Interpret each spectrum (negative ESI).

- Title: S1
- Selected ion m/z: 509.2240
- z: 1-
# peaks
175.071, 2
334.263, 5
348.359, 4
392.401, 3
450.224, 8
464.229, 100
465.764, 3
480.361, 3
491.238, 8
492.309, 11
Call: Tentative composition C22H37O13-. A better scan would help confirm this. Retention 40.4 min. Energy setting: 35.

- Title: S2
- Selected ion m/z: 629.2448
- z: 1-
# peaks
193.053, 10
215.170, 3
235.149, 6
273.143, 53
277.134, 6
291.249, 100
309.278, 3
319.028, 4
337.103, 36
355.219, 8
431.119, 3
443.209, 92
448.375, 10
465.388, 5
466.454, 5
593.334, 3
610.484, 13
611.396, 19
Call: Tentative composition C29H41O15-. A better scan would help confirm this. Much of the strong signal is not assigned to this ion. Retention 40.4 min. Energy setting: 35.

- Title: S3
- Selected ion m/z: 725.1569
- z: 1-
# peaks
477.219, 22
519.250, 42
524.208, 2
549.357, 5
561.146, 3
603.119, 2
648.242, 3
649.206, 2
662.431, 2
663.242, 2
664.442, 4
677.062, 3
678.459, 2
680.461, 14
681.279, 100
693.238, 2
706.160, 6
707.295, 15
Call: Tentative composition C31H33O20-. A better scan would help confirm this. Much of the strong signal is not assigned to this ion. Retention 40.4 min. Energy setting: 35.

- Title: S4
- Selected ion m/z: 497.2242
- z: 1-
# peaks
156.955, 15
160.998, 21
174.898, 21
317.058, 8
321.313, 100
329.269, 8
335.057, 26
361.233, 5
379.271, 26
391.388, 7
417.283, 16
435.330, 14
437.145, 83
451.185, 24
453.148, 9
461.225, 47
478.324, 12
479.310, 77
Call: Tentative composition C21H37O13-. A better scan would help confirm this. Much of the strong signal is not assigned to this ion. Retention 40.6 min. Energy setting: 35.

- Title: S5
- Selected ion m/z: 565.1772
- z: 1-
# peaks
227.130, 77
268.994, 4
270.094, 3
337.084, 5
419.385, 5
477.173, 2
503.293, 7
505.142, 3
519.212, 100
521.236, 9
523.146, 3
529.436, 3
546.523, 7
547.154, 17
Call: Tentative composition C23H33O16-. A better scan would help confirm this. Much of the strong signal is not assigned to this ion. Retention 40.7 min. Energy setting: 35.

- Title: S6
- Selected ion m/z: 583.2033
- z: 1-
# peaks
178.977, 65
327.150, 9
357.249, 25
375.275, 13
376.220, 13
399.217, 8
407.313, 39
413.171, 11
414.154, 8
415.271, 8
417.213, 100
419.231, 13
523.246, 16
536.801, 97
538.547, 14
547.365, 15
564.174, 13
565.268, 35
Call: Tentative composition C27H35O14-. A better scan would help confirm this. Much of the strong signal is not assigned to this ion. Retention 40.7 min. Energy setting: 35.

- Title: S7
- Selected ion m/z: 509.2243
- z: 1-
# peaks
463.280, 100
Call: Tentative composition C22H37O13-. Another ion of the same compound would help confirm this. Much of the strong signal is not assigned to this ion. Retention 40.8 min. Energy setting: 35.

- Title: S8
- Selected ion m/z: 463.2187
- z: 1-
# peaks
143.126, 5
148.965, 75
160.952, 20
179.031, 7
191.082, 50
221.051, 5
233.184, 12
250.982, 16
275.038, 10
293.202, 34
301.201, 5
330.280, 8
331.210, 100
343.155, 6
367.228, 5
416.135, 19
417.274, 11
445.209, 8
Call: Tentative composition C21H35O11-. A better scan would help confirm this. Much of the strong signal is not assigned to this ion. Retention 40.9 min. Energy setting: 35.

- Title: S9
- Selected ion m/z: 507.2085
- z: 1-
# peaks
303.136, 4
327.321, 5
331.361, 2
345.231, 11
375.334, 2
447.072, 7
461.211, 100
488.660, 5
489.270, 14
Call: Tentative composition C22H35O13-. Retention 41.0 min. Energy setting: 35.

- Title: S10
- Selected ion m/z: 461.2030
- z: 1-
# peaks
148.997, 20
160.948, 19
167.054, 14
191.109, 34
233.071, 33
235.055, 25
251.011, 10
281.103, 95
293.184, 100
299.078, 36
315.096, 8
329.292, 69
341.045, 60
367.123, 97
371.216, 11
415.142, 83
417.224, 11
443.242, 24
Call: Tentative composition C21H33O11-. A better scan would help confirm this. Retention 41.1 min. Energy setting: 35.

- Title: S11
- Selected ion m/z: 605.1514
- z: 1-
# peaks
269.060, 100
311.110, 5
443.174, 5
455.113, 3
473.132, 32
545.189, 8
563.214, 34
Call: Tentative composition C28H29O15-. Retention 41.2 min. Energy setting: 35.
Fragment ions: 473.132: C20H25O13- (C8H4O2 lost)

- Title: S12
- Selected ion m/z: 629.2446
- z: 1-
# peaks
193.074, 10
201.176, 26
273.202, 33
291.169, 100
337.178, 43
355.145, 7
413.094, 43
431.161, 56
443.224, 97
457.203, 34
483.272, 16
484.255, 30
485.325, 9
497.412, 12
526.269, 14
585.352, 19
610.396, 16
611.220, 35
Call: Tentative composition C29H41O15-. A better scan would help confirm this. Much of the strong signal is not assigned to this ion. Retention 41.2 min. Energy setting: 35.

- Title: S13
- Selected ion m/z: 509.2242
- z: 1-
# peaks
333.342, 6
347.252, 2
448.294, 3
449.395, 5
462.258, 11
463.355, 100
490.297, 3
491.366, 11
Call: Tentative composition C22H37O13-. Another ion of the same compound would help confirm this. Much of the strong signal is not assigned to this ion. Retention 41.4 min. Energy setting: 35.

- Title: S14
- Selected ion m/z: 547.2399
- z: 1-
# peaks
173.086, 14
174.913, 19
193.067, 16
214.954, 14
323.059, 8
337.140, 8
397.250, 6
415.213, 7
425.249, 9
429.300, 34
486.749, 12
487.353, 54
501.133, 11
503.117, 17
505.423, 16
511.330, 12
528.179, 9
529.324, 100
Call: Tentative composition C25H39O13-. A better scan would help confirm this. Much of the strong signal is not assigned to this ion. Retention 41.5 min. Energy setting: 35.

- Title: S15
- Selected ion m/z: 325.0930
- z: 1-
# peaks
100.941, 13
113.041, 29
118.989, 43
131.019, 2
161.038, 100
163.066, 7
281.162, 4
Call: Tentative composition C15H17O8-. A better scan would help confirm this. Much of the strong signal is not assigned to this ion. Retention 41.7 min. Energy setting: 35.

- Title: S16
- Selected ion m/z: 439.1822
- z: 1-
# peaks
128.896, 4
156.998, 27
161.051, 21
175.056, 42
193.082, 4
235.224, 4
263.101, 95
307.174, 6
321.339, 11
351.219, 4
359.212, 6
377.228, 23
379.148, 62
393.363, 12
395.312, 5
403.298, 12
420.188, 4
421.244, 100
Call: Tentative composition C18H31O12-. A better scan would help confirm this. Much of the strong signal is not assigned to this ion. Retention 41.8 min. Energy setting: 35.

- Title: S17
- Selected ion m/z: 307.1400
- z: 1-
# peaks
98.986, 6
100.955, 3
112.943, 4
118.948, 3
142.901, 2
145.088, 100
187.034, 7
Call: Tentative composition C13H23O8-. A better scan would help confirm this. Retention 41.9 min. Energy setting: 35.
Fragment ions: 145.088: C7H13O3- (C6H10O5 lost)

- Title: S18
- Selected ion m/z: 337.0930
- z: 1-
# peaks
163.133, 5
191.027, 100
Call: Tentative composition C16H17O8-. A better scan would help confirm this. Much of the strong signal is not assigned to this ion. Retention 41.9 min. Energy setting: 35.

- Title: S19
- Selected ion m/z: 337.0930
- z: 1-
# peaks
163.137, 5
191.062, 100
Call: Tentative composition C16H17O8-. A better scan would help confirm this. Much of the strong signal is not assigned to this ion. Retention 41.9 min. Energy setting: 35.

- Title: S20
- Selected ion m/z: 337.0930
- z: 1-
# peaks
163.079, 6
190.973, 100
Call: Tentative composition C16H17O8-. A better scan would help confirm this. Much of the strong signal is not assigned to this ion. Retention 41.9 min. Energy setting: 35.

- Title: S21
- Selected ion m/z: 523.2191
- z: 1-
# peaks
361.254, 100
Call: Tentative composition C26H35O11-. A better scan would help confirm this. Much of the strong signal is not assigned to this ion. Retention 42.0 min. Energy setting: 35.

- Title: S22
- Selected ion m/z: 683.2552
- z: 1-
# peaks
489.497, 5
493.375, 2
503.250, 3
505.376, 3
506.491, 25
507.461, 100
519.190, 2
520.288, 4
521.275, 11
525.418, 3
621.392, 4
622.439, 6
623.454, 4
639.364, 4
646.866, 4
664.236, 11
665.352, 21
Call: Tentative composition C32H43O16-. Much of the strong signal is not assigned to this ion. Retention 42.0 min. Energy setting: 35.

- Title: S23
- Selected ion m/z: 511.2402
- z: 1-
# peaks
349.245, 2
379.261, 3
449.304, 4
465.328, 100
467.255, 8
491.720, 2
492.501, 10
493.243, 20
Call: Tentative composition C22H39O13-. A better scan would help confirm this. Much of the strong signal is not assigned to this ion. Retention 42.1 min. Energy setting: 35.

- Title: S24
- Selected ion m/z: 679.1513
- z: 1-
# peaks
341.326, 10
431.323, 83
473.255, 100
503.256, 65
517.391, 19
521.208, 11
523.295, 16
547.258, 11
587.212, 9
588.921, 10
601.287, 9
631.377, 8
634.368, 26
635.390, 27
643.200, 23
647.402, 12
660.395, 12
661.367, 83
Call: Tentative composition C30H31O18-. A better scan would help confirm this. Much of the strong signal is not assigned to this ion. Retention 42.1 min. Energy setting: 35.

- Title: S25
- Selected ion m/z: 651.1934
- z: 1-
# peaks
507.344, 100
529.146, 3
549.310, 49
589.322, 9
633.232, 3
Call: Tentative composition C30H35O16-. A better scan would help confirm this. Much of the strong signal is not assigned to this ion. Retention 42.5 min. Energy setting: 35.

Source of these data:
Listed for the study as a whole: Petroselinum crispum, blank sample
MS platform: LTQ-FT (Thermo Fisher Scientific)
Sample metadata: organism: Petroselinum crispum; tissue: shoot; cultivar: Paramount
Data set: LC-MS analysis of parsley
